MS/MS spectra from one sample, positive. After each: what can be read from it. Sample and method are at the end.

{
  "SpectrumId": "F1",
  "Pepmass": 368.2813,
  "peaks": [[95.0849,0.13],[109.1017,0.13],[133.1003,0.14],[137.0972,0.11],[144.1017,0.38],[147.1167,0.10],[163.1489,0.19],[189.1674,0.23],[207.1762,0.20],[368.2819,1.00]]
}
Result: Best ion formula, uncertain: C21H38NO4+. (p = 0.67). RT 7.6 min.
Fragment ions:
  m/z 368.2819 precursor
  m/z 163.1489 C12H19+
  m/z 147.1167 C11H15+
  m/z 144.1017 C7H14NO2+
  m/z 137.0972 C9H13O+
  m/z 133.1003 C10H13+
  m/z 109.1017 C8H13+
  m/z 95.0849 C7H11+

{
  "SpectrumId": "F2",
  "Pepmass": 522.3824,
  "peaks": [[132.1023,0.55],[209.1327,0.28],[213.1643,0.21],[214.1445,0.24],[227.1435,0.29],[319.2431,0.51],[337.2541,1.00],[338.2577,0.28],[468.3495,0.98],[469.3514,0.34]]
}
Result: The ion is C30H52NO6+. Class: Steroids and steroid derivatives. (p = 1.00). RT 7.5 min.
Fragment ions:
  m/z 468.3495 C30H46NO3+ loss of 3 H2O
  m/z 227.1435 C16H19O+
  m/z 214.1445 C11H20NO3+
  m/z 213.1643 C16H21+
  m/z 209.1327 C16H17+
  m/z 132.1023 C6H14NO2+

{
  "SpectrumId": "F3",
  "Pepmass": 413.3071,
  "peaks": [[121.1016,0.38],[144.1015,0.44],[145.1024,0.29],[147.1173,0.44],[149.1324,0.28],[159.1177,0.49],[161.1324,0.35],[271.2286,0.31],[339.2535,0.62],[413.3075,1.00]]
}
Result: Best ion formula, uncertain: C27H41O3+. (p = 0.52). RT 7.5 min.
Fragment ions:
  m/z 413.3075 precursor
  m/z 271.2286 C16H31O3+
  m/z 161.1324 C12H17+
  m/z 159.1177 C12H15+
  m/z 149.1324 C11H17+
  m/z 147.1173 C11H15+
  m/z 145.1024 C11H13+
  m/z 121.1016 C9H13+

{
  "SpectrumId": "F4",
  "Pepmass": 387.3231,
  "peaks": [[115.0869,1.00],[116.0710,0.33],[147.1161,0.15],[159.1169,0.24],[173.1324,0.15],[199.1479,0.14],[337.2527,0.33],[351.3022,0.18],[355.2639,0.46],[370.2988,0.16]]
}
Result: The ion is C26H43O2+. A better scan would help confirm this. Much of the strong signal is not assigned to this ion. RT 7.8 min.

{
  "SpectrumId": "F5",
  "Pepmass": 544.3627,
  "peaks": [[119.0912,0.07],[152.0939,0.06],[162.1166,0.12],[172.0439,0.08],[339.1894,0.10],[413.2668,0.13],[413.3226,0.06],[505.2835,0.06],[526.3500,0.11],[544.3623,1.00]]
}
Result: The ion is C30H51NNaO6+. A better scan would help confirm this. RT 7.6 min.

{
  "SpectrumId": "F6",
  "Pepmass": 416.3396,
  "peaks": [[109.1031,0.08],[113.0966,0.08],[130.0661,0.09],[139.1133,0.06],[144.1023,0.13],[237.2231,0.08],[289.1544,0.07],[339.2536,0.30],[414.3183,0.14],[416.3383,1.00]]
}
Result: Ranked ion formulas (unconfirmed): C23H46NO5+, score 0.21. RT 7.5 min.

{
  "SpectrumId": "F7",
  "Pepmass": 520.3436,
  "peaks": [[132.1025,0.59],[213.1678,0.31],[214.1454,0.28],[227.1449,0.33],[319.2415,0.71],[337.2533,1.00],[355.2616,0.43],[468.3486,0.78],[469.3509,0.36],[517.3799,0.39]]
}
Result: Best ion formula, uncertain: C33H46NO4+. RT 7.8 min.

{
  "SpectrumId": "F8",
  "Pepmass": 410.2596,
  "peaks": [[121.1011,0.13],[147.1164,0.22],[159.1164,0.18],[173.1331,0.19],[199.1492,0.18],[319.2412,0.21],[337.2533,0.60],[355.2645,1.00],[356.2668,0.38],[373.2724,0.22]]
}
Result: Small ions: 173.1331 C13H17+, 121.1011 C9H13+. RT 7.8 min.

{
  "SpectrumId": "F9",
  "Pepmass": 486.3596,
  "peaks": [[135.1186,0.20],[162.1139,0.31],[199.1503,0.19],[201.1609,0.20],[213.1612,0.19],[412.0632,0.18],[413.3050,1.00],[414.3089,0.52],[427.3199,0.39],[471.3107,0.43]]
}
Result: Best ion formula, uncertain: C30H48NO4+. This ion alone may not settle the call. (p = 0.77). RT 7.6 min.
Fragment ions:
  m/z 427.3199 C28H43O3+ loss of C2H5NO
  m/z 413.3050 C27H41O3+ loss of C3H7NO

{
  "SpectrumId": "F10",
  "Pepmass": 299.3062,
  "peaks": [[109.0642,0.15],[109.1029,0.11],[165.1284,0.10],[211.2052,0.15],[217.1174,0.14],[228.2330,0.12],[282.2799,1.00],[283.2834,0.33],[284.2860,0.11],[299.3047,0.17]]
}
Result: Likely formula C18H38N2O ([M+H]+, ion C18H39N2O+). (p = 0.86). RT 7.9 min.
Structure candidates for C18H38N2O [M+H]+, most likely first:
  N-(4-aminobutyl)tetradecanamide, CCCCCCCCCCCCCC(=O)NCCCCN: 0.24
  CCCCCCCCCCCCCCC(=O)NCCCN (in silico): 0.04
  N-(2-aminoethyl)hexadecanamide, CCCCCCCCCCCCCCCC(=O)NCCN: 0.03
  other: 0.69
Fragment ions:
  m/z 299.3047 precursor
  m/z 282.2799 C18H36NO+ loss of NH3
  m/z 228.2330 C14H30NO+ loss of C4H9N
  m/z 211.2052 C14H27O+ loss of C4H12N2
  m/z 109.0642 C7H9O+

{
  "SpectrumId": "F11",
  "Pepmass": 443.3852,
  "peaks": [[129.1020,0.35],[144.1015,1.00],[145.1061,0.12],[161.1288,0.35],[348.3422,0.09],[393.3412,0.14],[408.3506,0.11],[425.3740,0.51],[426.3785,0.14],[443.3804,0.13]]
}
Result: Losses from the precursor: H2O to 425.3740. Ranked ion formulas (unconfirmed): C25H51N2O4+, score 0.69. The first would be C25H50N2O4 as [M+H]+. Assuming C25H51N2O4+: assigned ions: 425.3740 C25H49N2O3+, 161.1288 C7H17N2O2+, 144.1015 C7H14NO2+, 129.1020 C6H13N2O+. RT 7.9 min.

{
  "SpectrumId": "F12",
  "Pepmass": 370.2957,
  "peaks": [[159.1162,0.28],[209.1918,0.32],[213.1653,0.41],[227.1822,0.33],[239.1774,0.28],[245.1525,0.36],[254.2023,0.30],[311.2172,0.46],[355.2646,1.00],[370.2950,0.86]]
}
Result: The ion is C21H40NO4+. A better scan would help confirm this. RT 8.0 min.

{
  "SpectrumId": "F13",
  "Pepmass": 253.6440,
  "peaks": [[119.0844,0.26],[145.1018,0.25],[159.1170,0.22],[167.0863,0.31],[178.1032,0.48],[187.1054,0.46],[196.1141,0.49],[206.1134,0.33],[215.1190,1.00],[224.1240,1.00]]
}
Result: Unassigned. RT 7.9 min.

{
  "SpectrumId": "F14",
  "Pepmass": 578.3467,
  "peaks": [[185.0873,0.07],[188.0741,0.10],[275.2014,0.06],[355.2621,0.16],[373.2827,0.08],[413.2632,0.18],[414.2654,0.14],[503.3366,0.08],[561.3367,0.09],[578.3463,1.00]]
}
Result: Tentatively Phe-CA, CC(CCC(=O)NC(Cc1ccccc1)C(=O)O)C1CCC2C3C(O)CC4CC(O)CCC4(C)C3CC(O)C12C or a related isomer (C33H49NO6, [M+Na]+). This ion alone may not settle the call. (p = 0.58). RT 7.8 min.
Fragment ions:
  m/z 578.3463 precursor
  m/z 414.2654 C25H36NO4+
  m/z 413.2632 C24H38NaO4+
  m/z 275.2014 C18H27O2+

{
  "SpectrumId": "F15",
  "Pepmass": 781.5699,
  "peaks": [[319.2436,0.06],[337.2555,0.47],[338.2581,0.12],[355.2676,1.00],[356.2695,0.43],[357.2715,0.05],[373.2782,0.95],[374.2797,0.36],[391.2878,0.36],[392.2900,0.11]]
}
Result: The ion is C48H77O8+. Much of the strong signal is not assigned to this ion. RT 7.7 min.

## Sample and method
The study covers: Homo sapiens, Rattus norvegicus
Instrument: maXis
Preparation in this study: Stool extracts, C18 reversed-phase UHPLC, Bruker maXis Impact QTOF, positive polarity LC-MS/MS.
Material: stool
Method: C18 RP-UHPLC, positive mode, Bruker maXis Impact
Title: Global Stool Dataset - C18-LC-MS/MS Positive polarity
